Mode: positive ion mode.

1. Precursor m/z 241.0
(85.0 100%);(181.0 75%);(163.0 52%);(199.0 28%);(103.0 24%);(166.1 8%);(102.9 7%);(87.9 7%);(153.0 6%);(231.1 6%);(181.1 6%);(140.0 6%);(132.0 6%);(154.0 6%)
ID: Likely inorganic or metal-containing ion. (p = 0.80). Observed at 3.0 min.

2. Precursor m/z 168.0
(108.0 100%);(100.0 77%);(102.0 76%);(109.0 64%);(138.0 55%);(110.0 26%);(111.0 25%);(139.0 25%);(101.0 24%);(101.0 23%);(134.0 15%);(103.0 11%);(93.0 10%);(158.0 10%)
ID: Likely magnesium adduct ion: MgC5H8N2OS+. (p = 0.67). Observed at 1.7 min.

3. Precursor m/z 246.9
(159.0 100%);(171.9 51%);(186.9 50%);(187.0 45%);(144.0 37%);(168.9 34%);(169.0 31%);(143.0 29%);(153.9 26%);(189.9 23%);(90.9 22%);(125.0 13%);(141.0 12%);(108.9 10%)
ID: Likely inorganic or metal-containing ion. A better scan would help confirm this. (p = 0.68). Observed at 2.5 min.

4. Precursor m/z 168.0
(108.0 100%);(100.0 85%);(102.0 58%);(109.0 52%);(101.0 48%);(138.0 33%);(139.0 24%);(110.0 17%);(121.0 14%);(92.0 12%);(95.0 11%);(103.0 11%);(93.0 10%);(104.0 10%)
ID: Likely magnesium adduct ion: MgC5H8N2OS+. (p = 0.67). Observed at 2.5 min.

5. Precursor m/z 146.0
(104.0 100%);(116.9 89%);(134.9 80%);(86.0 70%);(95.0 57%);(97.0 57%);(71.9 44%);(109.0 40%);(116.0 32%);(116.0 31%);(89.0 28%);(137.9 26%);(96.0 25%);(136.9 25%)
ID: Likely inorganic or metal-containing ion. A better scan would help confirm this. (p = 0.77). Observed at 1.2 min.

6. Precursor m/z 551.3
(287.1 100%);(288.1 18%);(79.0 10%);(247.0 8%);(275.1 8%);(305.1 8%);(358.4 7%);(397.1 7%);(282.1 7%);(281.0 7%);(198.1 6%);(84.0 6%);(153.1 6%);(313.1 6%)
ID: Ion formula probably C30H40NaO8+. (p = 0.59). Observed at 2.7 min.

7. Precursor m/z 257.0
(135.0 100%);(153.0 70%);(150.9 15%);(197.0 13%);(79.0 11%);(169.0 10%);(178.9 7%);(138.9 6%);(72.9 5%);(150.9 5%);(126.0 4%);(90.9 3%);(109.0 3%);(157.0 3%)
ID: Likely inorganic or metal-containing ion. (p = 0.80). Observed at 1.8 min.

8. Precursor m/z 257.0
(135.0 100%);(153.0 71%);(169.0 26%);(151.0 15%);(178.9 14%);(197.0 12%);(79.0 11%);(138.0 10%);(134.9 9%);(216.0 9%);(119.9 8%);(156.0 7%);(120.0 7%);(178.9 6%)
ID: Likely inorganic or metal-containing ion. (p = 0.80). Observed at 2.4 min.

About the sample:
Acquired on: Maxis II HD Bruker q-TOF
Run type: standard
Title: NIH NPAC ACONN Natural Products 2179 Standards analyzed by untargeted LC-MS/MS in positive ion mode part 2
